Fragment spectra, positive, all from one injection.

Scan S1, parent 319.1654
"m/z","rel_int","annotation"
"95.0837","53",""
"106.0650","54","C7H8N+"
"120.0452","60",""
"126.0941","49",""
"133.0877","54",""
"134.0588","295","C8H8NO+"
"135.0661","156",""
"136.0747","67","C8H10NO+"
"138.0885","55",""
"147.0677","65",""
"148.0746","999","C9H10NO+"
"149.0784","155",""
"150.0921","69",""
"166.0856","619","C9H12NO2+"
"167.0859","69",""
"173.0861","61",""
"176.0710","131",""
"184.0971","51",""
"194.0811","665","C10H12NO3+"
"256.0949","54","C15H14NO3+ loss of C2H9NO"
"259.1395","65",""
"273.1592","226","C16H21N2O2+ loss of CH2O2"
"274.1638","58",""
"291.1440","53",""
"291.1675","90",""
"301.1539","140","C17H21N2O3+ loss of H2O"
"304.1195","69",""
"319.1655","72","precursor"
What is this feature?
C17H23N2O4+; most likely C17H22N2O4 as [M+H]+. No structure assigned. Eluted at 2.8 min.

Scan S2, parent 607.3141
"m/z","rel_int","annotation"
"79.0518","52",""
"84.0778","52",""
"96.0803","58","C6H10N+"
"120.0783","64",""
"121.0871","137",""
"124.0733","153","C5H8N4+•"
"136.0782","73",""
"138.0900","64","C8H12NO+"
"164.0694","159","C9H10NO2+"
"180.1009","999","C10H14NO2+"
"181.1069","106",""
"227.1137","76","C9H15N4O3+"
"229.1311","56",""
"287.1415","95","C21H19O+"
"288.1434","59","C13H22NO6+"
"289.1633","67","C14H25O6+"
"297.1285","79",""
"299.1374","55","C17H19N2O3+"
"301.1536","164","C17H21N2O3+"
"303.1705","791","C17H23N2O3+"
"304.1743","110",""
"315.1345","111","C20H17N3O+•"
"317.1495","540","C17H21N2O4+"
"318.1562","119","C17H22N2O4+•"
"331.1589","58","C13H23N4O6+"
"345.1464","70","C23H21O3+"
"482.2299","122","C31H32NO4+"
"483.2300","80",""
Which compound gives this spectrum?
C33H43N4O7+; most likely C33H42N4O7 as [M+H]+. No structure assigned. Eluted at 3.0 min.

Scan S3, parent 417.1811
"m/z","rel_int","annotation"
"83.0855","214","C6H11+"
"86.0948","380",""
"107.0483","942","C7H7O+"
"108.0500","333",""
"132.0794","452","C9H10N+"
"135.0952","224",""
"137.0766","300",""
"146.0605","371","C9H8NO+"
"162.0943","247",""
"170.0939","205",""
"180.1006","257","C10H14NO2+"
"186.1275","209","C13H16N+"
"196.1110","243","C14H14N+"
"206.0981","209",""
"218.1094","200",""
"220.1342","304",""
"232.1325","238","C14H18NO2+"
"236.1045","776","C13H16O4+•"
"293.1498","380",""
"294.1093","999",""
"295.1113","428",""
"311.1413","533","C23H19O+"
"314.1418","205",""
"343.1472","200",""
"357.1302","252",""
"382.1612","205",""
"400.1530","966","C25H22NO4+ loss of NH3"
"415.0998","262",""
Which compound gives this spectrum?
C25H25N2O4+; most likely C25H24N2O4 as [M+H]+. No structure assigned. A better scan would help confirm this. Eluted at 2.7 min.

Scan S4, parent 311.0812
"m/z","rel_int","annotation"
"80.0501","132","C5H6N+"
"81.0686","81","C6H9+"
"92.0487","239","C6H6N+"
"97.0429","47",""
"99.0844","56",""
"108.0448","98","C6H6NO+"
"111.0533","56",""
"114.0312","56",""
"116.0681","78",""
"135.1181","51",""
"136.0760","47","C8H10NO+"
"151.0700","49","C4H11N2O4+"
"152.0580","47","C7H8N2O2+•"
"155.0689","63","C8H11O3+"
"156.0077","255",""
"156.0770","422","C6H10N3O2+"
"160.1078","54",""
"173.0588","130",""
"187.0727","56","C10H9N3O+•"
"209.1090","49",""
"218.0624","49",""
"229.1571","47",""
"230.0764","78",""
"239.1696","67",""
"245.1016","62","C12H13N4O2+ loss of H2O2S"
"305.1495","67",""
"309.1418","56",""
"311.0807","999","precursor"
What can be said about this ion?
Tentatively Sulfadimethoxine, COc1cc(NS(=O)(=O)c2ccc(N)cc2)nc(OC)n1 (C12H14N4O4S, [M+H]+). Eluted at 2.9 min.
Ranked candidates for C12H14N4O4S [M+H]+: Sulfadimethoxine, COc1cc(NS(=O)(=O)c2ccc(N)cc2)nc(OC)n1, p=0.56; Sulfadoxine, COc1ncnc(NS(=O)(=O)c2ccc(N)cc2)c1OC, p=0.08; sulphamoprine, COc1cc(OC)nc(NS(=O)(=O)c2ccc(N)cc2)n1, p=0.03; not listed, p=0.33

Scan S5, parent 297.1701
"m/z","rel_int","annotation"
"83.0848","554","C6H11+"
"110.0569","254",""
"121.0843","106",""
"124.0750","639","C7H10NO+"
"125.0819","362","C5H9N4+"
"126.0903","999","C7H12NO+"
"136.0752","238","C8H10NO+"
"164.0699","125",""
"166.0860","96",""
"180.0980","117",""
"195.0910","187","C13H11N2+"
"196.0977","200",""
"209.1049","191",""
"210.1148","212","C14H14N2+•"
"211.1231","799","C14H15N2+ loss of C3H6N2O"
"212.1281","225",""
"223.1245","247",""
"224.1323","245",""
"225.1382","243","C15H17N2+ loss of C2H4N2O"
"226.1439","169",""
"239.1518","98",""
"269.1297","296",""
"270.1365","218",""
"271.1425","166",""
"283.1428","267",""
"284.1462","129",""
"285.1604","961",""
"286.1624","262",""
Best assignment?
C17H21N4O+; most likely C17H20N4O as [M+H]+. No structure assigned. A better scan would help confirm this. Eluted at 2.8 min.
Ranked candidates for C17H20N4O [M+H]+: Vapitadine, NC(=O)c1cnc2n1CCc1ccccc1C21CCNCC1, p=0.33; not listed, p=0.67

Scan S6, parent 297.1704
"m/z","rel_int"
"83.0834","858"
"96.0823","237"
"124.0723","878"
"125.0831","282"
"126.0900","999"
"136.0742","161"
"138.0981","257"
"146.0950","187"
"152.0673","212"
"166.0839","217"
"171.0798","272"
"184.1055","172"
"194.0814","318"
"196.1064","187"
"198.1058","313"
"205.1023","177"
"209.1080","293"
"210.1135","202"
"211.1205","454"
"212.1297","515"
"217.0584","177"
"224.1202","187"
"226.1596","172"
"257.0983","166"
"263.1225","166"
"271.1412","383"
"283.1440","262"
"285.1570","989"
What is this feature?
Best ion formula, uncertain: C17H21N4O+. A better scan would help confirm this. Much of the strong signal is not assigned to this ion. Eluted at 2.9 min.

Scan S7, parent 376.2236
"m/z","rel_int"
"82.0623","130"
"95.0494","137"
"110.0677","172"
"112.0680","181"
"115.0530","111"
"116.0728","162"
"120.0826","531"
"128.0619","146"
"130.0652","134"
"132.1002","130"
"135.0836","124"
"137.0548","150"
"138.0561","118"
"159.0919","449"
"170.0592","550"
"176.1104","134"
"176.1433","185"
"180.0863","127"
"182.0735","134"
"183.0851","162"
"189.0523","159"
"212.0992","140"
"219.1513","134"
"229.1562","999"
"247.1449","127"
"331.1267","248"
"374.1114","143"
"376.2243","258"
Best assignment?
Best ion formula, uncertain: C20H30N3O4+. A better scan would help confirm this. Eluted at 2.7 min.

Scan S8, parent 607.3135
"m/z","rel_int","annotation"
"86.0977","63",""
"120.0804","77","C8H10N+"
"121.0814","50",""
"124.0745","138","C7H10NO+"
"129.1044","68",""
"136.0825","77",""
"138.0913","52","C8H12NO+"
"162.0889","52",""
"164.0682","57",""
"180.1009","999","C10H14NO2+"
"181.1033","95",""
"255.1459","54",""
"287.1379","58","C16H19N2O3+"
"301.1569","119","C22H21O+"
"302.1536","76","C21H20NO+"
"303.1691","710","C17H23N2O3+"
"304.1742","195",""
"305.1477","58","C16H21N2O4+"
"308.1165","50","C21H14N3+"
"315.1320","110","C17H19N2O4+"
"317.1518","474","C22H21O2+"
"318.1542","143",""
"319.1587","51",""
"319.1848","60","C14H27N2O6+"
"464.2289","75",""
"482.2343","57",""
"484.2461","74","C31H34NO4+"
"589.2958","53",""
Identity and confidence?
C33H43N4O7+; most likely C33H42N4O7 as [M+H]+. No structure assigned. Eluted at 3.0 min.

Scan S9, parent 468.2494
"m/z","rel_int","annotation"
"83.0847","113","C6H11+"
"110.0695","131",""
"126.0887","164",""
"152.0712","144",""
"156.0746","103",""
"166.0837","302",""
"178.0865","118","C10H12NO2+"
"196.0999","186",""
"197.1079","180",""
"198.1181","131",""
"209.1116","113","C7H17N2O5+"
"210.1183","157",""
"211.1227","461","C14H15N2+"
"212.1336","219",""
"213.1348","274",""
"225.1371","666","C15H17N2+"
"226.1428","129",""
"269.1277","267","C16H17N2O2+"
"270.1337","192","C13H20NO5+"
"271.1422","237","C16H19N2O2+"
"285.1584","859","C17H21N2O2+"
"286.1629","156",""
"343.1628","211","C19H23N2O4+"
"344.1693","833",""
"345.1778","999",""
"346.1909","221","C22H24N3O+"
"466.2375","152",""
"468.2534","392",""
Annotation?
Best ion formula, uncertain: C26H34N3O5+. Possibly formed in the source. Eluted at 2.8 min.

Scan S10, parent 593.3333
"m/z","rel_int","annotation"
"86.0944","94",""
"136.0706","70","C3H10N3O3+"
"162.0897","105","C8H10N4+•"
"164.0696","97","C9H10NO2+"
"166.0842","107","C7H10N4O+•"
"180.1035","66",""
"196.0999","80",""
"197.1091","78",""
"211.1237","270",""
"212.1272","70",""
"213.1358","120",""
"223.1265","184",""
"225.1394","119",""
"250.1057","60","C13H16NO4+"
"269.1288","163",""
"270.1387","81",""
"271.1447","61",""
"285.1610","174",""
"286.1592","59","C21H20N+"
"325.1564","69",""
"343.1646","999","C19H23N2O4+"
"344.1708","799","C19H24N2O4+•"
"345.1803","256","C19H25N2O4+"
"346.1822","89",""
"469.2538","61",""
"470.2668","88","C31H36NO3+"
"591.3164","307",""
"593.3332","644","precursor"
What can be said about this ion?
C33H45N4O6+; most likely C33H44N4O6 as [M+H]+. No structure assigned. A better scan would help confirm this. Eluted at 3.0 min.
Ranked candidates for C33H44N4O6 [M+H]+: Urobilinogen, CCC1=C(C)C(Cc2[nH]c(Cc3[nH]c(CC4NC(=O)C(C)=C4CC)c(C)c3CCC(=O)O)c(CCC(=O)O)c2C)NC1=O, p=0.37; not listed, p=0.63

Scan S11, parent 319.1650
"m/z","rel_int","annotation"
"108.0795","197","C7H10N+"
"126.0890","116",""
"132.0803","75","C9H10N+"
"134.0580","100",""
"136.0753","269","C8H10NO+"
"148.0750","676","C9H10NO+"
"149.0820","80",""
"150.0892","212",""
"166.0859","999","C9H12NO2+"
"167.0873","121",""
"168.1009","633","C9H14NO2+"
"178.0863","359","C10H12NO2+"
"194.0805","813","C10H12NO3+"
"195.0815","128",""
"196.0951","335","C10H14NO3+"
"258.1114","107","C15H16NO3+ loss of C2H7NO"
"259.1448","61",""
"273.1604","497",""
"275.1773","158",""
"286.1041","80",""
"291.1721","234",""
"292.1712","61",""
"293.1842","140",""
"301.1547","420","C17H21N2O3+ loss of H2O"
"302.1533","69",""
"303.1707","422",""
"304.1175","170",""
"319.1661","226","precursor"
What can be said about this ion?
C17H23N2O4+; most likely C17H22N2O4 as [M+H]+. No structure assigned. Eluted at 2.8 min.

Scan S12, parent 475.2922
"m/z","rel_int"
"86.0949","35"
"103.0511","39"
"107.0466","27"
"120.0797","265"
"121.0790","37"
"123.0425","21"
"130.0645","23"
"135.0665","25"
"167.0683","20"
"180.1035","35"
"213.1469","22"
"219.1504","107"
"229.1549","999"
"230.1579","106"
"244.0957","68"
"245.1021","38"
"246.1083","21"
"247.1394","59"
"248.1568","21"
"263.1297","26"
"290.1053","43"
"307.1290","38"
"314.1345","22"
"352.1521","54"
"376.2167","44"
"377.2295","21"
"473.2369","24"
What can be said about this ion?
C25H39N4O5+; most likely C25H38N4O5 as [M+H]+. No structure assigned. Eluted at 2.7 min.

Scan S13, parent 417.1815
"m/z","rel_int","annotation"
"107.0486","962","C7H7O+"
"120.0804","93","C8H10N+"
"130.0657","438",""
"144.0791","155",""
"146.0592","247","C9H8NO+"
"180.1033","90",""
"188.0715","360",""
"189.0726","122",""
"205.0889","90",""
"219.0931","80",""
"220.0759","117","C15H10NO+"
"220.1303","80",""
"234.0889","126",""
"236.1095","244",""
"240.1170","119",""
"252.0982","80",""
"254.1281","106","C17H18O2+•"
"273.1202","85",""
"290.1479","85",""
"293.1513","220","C20H21O2+"
"294.1124","999","C18H16NO3+"
"294.1596","84",""
"295.1134","187",""
"311.1365","310","C18H19N2O3+"
"355.6953","81",""
"400.1592","251",""
"401.1597","118",""
"415.2235","125",""
Annotation?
C25H25N2O4+; most likely C25H24N2O4 as [M+H]+. No structure assigned. A better scan would help confirm this. Eluted at 2.7 min.

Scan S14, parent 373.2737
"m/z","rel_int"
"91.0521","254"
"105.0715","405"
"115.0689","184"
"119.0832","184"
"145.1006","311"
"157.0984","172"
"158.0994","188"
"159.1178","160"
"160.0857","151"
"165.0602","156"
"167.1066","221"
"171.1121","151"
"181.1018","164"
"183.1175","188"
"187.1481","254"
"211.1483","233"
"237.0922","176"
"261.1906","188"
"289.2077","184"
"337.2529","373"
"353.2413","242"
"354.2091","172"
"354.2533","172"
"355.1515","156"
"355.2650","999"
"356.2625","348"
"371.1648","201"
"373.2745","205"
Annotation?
Ion formula C24H37O3+; adduct and structure open. Much of the strong signal is not assigned to this ion. Eluted at 3.0 min.

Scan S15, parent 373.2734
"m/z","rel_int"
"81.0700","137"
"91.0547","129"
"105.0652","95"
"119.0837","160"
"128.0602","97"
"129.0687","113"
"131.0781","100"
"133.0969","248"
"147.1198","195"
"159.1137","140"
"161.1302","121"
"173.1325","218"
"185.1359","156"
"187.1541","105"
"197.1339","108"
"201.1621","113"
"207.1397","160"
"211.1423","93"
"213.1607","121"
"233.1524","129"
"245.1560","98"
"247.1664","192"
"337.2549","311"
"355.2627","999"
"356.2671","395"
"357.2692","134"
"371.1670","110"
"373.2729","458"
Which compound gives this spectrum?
Ion formula C24H37O3+; adduct and structure open. Eluted at 2.9 min.

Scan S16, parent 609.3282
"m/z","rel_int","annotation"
"120.0799","99","C8H10N+"
"121.0881","68",""
"124.0762","269","C7H10NO+"
"129.1020","36",""
"136.0756","62","C8H10NO+"
"138.0868","36",""
"164.0692","178","C9H10NO2+"
"165.0717","50",""
"179.0929","38",""
"180.1011","999","C10H14NO2+"
"181.1061","147",""
"182.0805","54","C9H12NO3+"
"182.1121","41",""
"211.1261","41",""
"271.1448","32",""
"273.1637","34",""
"287.1416","109","C21H19O+"
"288.1444","36",""
"301.1532","91","C17H21N2O3+"
"302.1632","35",""
"303.1696","775","C17H23N2O3+"
"304.1708","155",""
"305.1833","33",""
"317.1494","183","C17H21N2O4+"
"343.1761","34",""
"464.2185","40","C31H30NO3+"
"482.2227","40",""
"484.2449","117","C31H34NO4+"
Annotation?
C33H45N4O7+; most likely C33H44N4O7 as [M+H]+. No structure assigned. Class: Tetrapyrroles and derivatives. Eluted at 3.0 min.
Ranked candidates for C33H44N4O7 [M+H]+: CCC1=C(C)C(Cc2[nH]c(Cc3[nH]c(CC4NC(=O)C(C)=C4CCO)c(C)c3CCC(=O)O)c(CCC(=O)O)c2C)NC1=O, p=0.30; CC=C1C(=O)NC(Cc2[nH]c(Cc3[nH]c(=CC4NC(=O)C(C)C4CC)c(=CO)c3CCC(=O)O)c(CCC(=O)O)c2C)C1C, p=0.04; CCC1C(=O)NC(Cc2[nH]c(Cc3[nH]c(C=C4NC(=O)C(C)C4CC)c(C)c3CCC(=O)O)c(CCC(=O)O)c2C)C1=CO, p=0.04; not listed, p=0.62

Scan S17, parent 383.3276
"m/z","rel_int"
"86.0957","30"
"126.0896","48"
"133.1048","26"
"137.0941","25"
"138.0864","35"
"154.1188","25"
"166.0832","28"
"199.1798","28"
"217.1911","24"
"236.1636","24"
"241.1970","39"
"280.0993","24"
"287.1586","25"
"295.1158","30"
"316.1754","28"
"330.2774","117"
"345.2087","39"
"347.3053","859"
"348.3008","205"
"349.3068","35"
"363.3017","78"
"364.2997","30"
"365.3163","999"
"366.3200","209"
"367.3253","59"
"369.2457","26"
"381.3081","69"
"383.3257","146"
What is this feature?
Mass differences fit H2O to 365.3163, 2 H2O to 347.3053. Ranked ion formulas (unconfirmed): C22H43N2O3+, score 0.86. The first would be C22H42N2O3 as [M+H]+. Under C22H43N2O3+: assigned ions: 365.3163 C22H41N2O2+, 347.3053 C22H39N2O+, 330.2774 C22H36NO+. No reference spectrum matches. Eluted at 3.0 min.

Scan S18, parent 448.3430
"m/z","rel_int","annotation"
"83.0858","69","C6H11+"
"84.0810","66","C5H10N+"
"96.0576","38",""
"105.0691","62","C8H9+"
"121.0664","41",""
"128.0681","172",""
"156.0760","48",""
"156.0978","44",""
"161.1331","82",""
"166.0821","43",""
"173.1265","49",""
"211.1238","47",""
"245.0605","40",""
"255.2084","88",""
"273.2160","38",""
"284.0973","50",""
"300.0777","42",""
"314.0817","36",""
"343.1691","59",""
"358.0848","36",""
"382.1700","39",""
"382.1939","36",""
"414.2567","48",""
"428.3143","112",""
"430.3319","999","C27H44NO3+ loss of H2O"
"431.2646","46",""
"431.3327","225",""
"448.3387","63","precursor"
What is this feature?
Best ion formula, uncertain: C27H46NO4+. Eluted at 2.9 min.

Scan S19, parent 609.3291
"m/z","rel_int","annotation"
"120.0806","79","C8H10N+"
"126.0886","76",""
"169.0954","77",""
"180.1014","999","C10H14NO2+"
"181.1005","332","C14H13+"
"211.1237","180",""
"269.1272","80","C16H17N2O2+"
"271.1419","129","C16H19N2O2+"
"303.1682","174","C17H23N2O3+"
"305.1824","100",""
"306.1795","265","C16H24N3O3+"
"331.1597","118","C13H23N4O6+"
"343.1673","254","C24H23O2+"
"346.1893","73","C22H24N3O+"
"348.2083","73",""
"359.1575","230","C19H23N2O5+"
"360.1587","105",""
"464.2169","118","C26H30N3O5+"
"465.2185","136",""
"466.2339","277",""
"467.2400","89",""
"468.2481","129","C26H34N3O5+"
"484.2449","128","C31H34NO4+"
"485.2533","92","C28H37O7+"
"589.3032","156",""
"591.3152","205","C33H43N4O6+ loss of H2O"
"592.3194","110",""
"593.3292","284",""
What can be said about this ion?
Best ion formula, uncertain: C33H45N4O7+. Eluted at 2.8 min.

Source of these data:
Species: Homo sapiens
Mass spectrometer: maXis
Clinical group: healthy
Material: feces
Method: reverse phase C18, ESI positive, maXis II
Extract: methanol-water (1:1)
Dataset: twin study
MassIVE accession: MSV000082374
